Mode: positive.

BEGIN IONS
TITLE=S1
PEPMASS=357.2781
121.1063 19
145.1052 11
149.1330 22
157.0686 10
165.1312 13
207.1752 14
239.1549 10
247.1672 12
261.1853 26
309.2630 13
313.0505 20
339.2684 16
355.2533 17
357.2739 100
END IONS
Small ions: 149.1330 C11H17+. tR 5.2 min.

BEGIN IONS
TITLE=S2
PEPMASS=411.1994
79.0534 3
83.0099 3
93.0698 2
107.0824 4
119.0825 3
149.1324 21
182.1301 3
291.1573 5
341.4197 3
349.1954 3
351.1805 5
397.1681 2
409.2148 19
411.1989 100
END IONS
Ion formula probably C19H32NaO8+. A better scan would help confirm this. tR 5.3 min.
Peak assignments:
m/z 411.1989 C19H32NaO8+ (precursor)
m/z 351.1805 C19H27O6+ (loss of H5NaO2)
m/z 149.1324 C11H17+
m/z 93.0698 C7H9+
m/z 83.0099 C2H4NaO2+
m/z 79.0534 C6H7+

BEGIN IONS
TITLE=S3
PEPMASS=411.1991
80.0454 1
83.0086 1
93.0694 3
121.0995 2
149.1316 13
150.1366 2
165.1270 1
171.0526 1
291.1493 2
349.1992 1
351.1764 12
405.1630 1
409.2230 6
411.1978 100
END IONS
Ion formula probably C19H32NaO8+. A better scan would help confirm this. tR 5.3 min.
Peak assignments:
m/z 411.1978 C19H32NaO8+ (precursor)
m/z 351.1764 C17H28NaO6+ (loss of C2H4O2)
m/z 349.1992 C18H30NaO5+ (loss of CH2O3)
m/z 165.1270 C11H17O+
m/z 149.1316 C11H17+
m/z 93.0694 C7H9+

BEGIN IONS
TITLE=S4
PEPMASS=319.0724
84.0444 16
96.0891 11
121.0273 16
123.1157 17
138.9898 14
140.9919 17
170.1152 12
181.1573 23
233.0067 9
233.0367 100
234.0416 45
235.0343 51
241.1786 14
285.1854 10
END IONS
[M+H]+ of C17H15ClO4; best candidate, uncertain: Fenofibric acid, CC(C)(Oc1ccc(C(=O)c2ccc(Cl)cc2)cc1)C(=O)O. Some main peaks are unassigned, so the spectrum may be mixed. tR 5.3 min.

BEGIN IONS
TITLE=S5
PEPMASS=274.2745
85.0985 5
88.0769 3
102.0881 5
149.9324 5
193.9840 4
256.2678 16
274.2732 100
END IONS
Composition C16H36NO2+; not identified further. tR 5.0 min.

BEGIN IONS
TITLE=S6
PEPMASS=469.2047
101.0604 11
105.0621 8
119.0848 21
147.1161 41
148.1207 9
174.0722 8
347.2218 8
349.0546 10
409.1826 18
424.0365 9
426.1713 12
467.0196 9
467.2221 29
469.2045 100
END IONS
Composition C21H34NaO10+; not identified further. A better scan would help confirm this. tR 5.0 min.

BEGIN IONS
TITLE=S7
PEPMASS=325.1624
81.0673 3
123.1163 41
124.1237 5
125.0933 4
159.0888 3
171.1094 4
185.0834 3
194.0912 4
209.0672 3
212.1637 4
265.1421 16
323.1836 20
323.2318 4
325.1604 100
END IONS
Ion formula probably C15H26NaO6+. A better scan would help confirm this. tR 5.2 min.
Peak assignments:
m/z 325.1604 C15H26NaO6+ (precursor)
m/z 265.1421 C15H21O4+ (loss of H5NaO2)
m/z 125.0933 C6H14NaO+
m/z 123.1163 C9H15+

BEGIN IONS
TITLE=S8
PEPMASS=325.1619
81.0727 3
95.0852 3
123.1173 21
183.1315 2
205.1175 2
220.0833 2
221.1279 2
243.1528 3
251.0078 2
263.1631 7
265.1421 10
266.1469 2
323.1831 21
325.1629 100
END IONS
Ion formula probably C15H26NaO6+. A better scan would help confirm this. tR 5.1 min.

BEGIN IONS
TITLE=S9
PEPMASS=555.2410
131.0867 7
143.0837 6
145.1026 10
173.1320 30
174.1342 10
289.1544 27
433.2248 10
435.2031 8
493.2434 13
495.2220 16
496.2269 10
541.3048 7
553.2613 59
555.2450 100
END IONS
Small ions: 173.1320 C13H17+. tR 5.2 min.

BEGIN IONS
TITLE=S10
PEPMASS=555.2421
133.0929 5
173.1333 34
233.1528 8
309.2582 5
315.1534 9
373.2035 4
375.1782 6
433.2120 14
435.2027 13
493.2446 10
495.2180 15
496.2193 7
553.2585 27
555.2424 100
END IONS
Ion formula probably C25H40NaO12+. A better scan would help confirm this. tR 5.2 min.

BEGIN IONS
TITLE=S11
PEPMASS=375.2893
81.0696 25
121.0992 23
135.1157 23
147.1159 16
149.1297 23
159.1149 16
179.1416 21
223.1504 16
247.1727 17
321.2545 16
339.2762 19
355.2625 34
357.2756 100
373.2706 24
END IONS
Composition C24H39O3+; not identified further. tR 5.2 min.

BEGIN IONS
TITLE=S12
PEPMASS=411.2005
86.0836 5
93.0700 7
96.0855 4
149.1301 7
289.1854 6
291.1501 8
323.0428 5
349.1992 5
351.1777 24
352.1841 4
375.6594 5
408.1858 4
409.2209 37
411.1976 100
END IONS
Ion formula probably C19H32NaO8+. A better scan would help confirm this. tR 5.3 min.

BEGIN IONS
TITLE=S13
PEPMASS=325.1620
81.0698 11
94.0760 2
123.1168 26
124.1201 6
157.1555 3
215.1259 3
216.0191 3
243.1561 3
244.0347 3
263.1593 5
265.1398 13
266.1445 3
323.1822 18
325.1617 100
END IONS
Ion formula probably C15H26NaO6+. A better scan would help confirm this. tR 5.1 min.
Peak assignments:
m/z 325.1617 C15H26NaO6+ (precursor)
m/z 265.1398 C13H22NaO4+ (loss of C2H4O2)
m/z 243.1561 C11H24NaO4+ (loss of C4H2O2)
m/z 215.1259 C9H20NaO4+
m/z 123.1168 C9H15+
m/z 81.0698 C6H9+

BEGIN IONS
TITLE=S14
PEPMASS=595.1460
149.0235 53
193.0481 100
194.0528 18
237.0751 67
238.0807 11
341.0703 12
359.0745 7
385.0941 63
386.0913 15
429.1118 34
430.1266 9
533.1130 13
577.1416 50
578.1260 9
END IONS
Likely formula C30H26O13 ([M+H]+, ion C30H27O13+). A better scan would help confirm this. tR 5.2 min.
Peak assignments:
m/z 429.1118 C29H17O4+
m/z 386.0913 C27H14O3+•
m/z 359.0745 C18H15O8+
m/z 341.0703 C11H17O12+
m/z 237.0751 C12H13O5+
m/z 193.0481 C10H9O4+
m/z 149.0235 C8H5O3+
Possible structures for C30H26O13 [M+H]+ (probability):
0.31 O=C(O)c1ccc(C(=O)OCCOC(=O)c2ccc(C(=O)OCCOC(=O)c3ccc(C(=O)OCCO)cc3)cc2)cc1
0.08 O=C(O)c1ccc(C(=O)OCCOCCOCCOC(=O)c2ccc(C(=O)OC(=O)c3cccc(C(=O)O)c3)cc2)cc1
0.61 none of these

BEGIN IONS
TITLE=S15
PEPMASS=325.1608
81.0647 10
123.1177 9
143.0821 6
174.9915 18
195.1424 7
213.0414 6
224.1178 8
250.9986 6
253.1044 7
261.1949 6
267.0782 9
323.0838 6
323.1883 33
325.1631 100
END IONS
Ion formula probably C15H26NaO6+. A better scan would help confirm this. tR 5.1 min.

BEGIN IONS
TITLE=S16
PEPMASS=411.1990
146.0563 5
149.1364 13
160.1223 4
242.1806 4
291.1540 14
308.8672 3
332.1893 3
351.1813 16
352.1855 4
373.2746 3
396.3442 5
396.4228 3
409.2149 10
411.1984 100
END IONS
Ion formula probably C19H32NaO8+. tR 5.2 min.

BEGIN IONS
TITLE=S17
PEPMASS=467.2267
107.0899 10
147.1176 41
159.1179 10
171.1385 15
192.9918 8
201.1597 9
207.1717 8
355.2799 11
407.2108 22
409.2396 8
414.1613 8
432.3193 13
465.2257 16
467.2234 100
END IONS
Ion formula probably C22H36NaO9+. A better scan would help confirm this. tR 5.1 min.

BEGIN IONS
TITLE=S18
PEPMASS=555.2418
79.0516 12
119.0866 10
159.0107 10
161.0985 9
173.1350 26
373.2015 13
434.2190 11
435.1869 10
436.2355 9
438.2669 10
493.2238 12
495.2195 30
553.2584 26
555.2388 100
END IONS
Ion formula probably C25H40NaO12+. A better scan would help confirm this. tR 5.2 min.

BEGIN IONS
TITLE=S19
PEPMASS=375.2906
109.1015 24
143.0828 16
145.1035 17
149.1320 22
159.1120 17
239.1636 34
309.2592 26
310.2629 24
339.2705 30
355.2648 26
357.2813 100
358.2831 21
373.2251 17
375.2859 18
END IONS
Ion formula probably C24H39O3+. tR 5.2 min.

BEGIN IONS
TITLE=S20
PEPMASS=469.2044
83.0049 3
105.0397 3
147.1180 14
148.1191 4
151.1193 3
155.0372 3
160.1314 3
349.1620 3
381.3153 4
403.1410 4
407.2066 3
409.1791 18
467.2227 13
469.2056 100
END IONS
Composition C21H34NaO10+; not identified further. A better scan would help confirm this. tR 5.0 min.

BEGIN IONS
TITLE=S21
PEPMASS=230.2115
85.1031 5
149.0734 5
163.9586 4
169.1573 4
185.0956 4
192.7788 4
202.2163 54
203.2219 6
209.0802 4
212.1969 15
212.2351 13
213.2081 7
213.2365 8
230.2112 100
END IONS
Likely formula C13H27NO2 ([M+H]+, ion C13H28NO2+). A better scan would help confirm this. tR 5.3 min.
Peak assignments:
m/z 230.2112 C13H28NO2+ (precursor)
m/z 202.2163 C12H28NO+ (loss of CO)

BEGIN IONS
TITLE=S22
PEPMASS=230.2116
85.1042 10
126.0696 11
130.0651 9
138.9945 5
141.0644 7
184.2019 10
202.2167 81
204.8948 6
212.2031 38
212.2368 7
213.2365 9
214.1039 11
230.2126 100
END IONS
Composition C13H28NO2+; not identified further. A better scan would help confirm this. tR 5.3 min.

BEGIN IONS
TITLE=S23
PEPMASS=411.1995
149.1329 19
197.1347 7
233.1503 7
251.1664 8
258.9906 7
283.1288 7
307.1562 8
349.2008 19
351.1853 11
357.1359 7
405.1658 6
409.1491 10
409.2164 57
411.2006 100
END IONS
Composition C19H32NaO8+; not identified further. A better scan would help confirm this. tR 5.3 min.

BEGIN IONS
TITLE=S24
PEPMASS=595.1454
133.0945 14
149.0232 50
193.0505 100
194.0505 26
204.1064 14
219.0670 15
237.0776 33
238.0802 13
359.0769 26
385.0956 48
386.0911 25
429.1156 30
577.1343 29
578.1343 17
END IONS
Composition C30H27O13+; not identified further. A better scan would help confirm this. tR 5.2 min.

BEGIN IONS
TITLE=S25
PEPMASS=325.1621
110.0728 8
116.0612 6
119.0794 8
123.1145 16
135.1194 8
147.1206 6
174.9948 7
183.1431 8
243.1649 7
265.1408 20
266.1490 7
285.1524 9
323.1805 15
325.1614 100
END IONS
Ion formula probably C15H26NaO6+. tR 5.0 min.

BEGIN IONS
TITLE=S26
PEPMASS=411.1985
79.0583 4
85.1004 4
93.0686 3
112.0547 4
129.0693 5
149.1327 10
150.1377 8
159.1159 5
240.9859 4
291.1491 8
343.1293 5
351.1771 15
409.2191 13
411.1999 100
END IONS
Ion formula probably C19H32NaO8+. tR 5.3 min.

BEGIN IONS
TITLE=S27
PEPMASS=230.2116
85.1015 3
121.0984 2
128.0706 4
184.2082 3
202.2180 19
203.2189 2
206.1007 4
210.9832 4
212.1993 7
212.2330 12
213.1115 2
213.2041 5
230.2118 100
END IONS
Ion formula probably C13H28NO2+. tR 5.3 min.

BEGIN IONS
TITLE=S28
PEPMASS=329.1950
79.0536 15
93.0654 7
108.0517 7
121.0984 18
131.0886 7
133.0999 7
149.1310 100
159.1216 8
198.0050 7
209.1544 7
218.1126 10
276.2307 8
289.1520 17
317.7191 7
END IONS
Composition C17H29O6+; not identified further. A better scan would help confirm this. tR 5.3 min.

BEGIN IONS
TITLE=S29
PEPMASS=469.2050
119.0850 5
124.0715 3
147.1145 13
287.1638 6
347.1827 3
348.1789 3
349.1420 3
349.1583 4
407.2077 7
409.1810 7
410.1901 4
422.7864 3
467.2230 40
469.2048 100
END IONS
Composition C21H34NaO10+; not identified further. A better scan would help confirm this. tR 5.0 min.

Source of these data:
Organism: Homo sapiens
Acquired on: maXis impact HD
Extract: 90% ethanol-water
Method: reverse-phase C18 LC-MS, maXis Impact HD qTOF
Material: stool (fecal swab)
Project: American Gut Phase 1 - Metabolomics
Tags: human, stool, fecal, metabolome
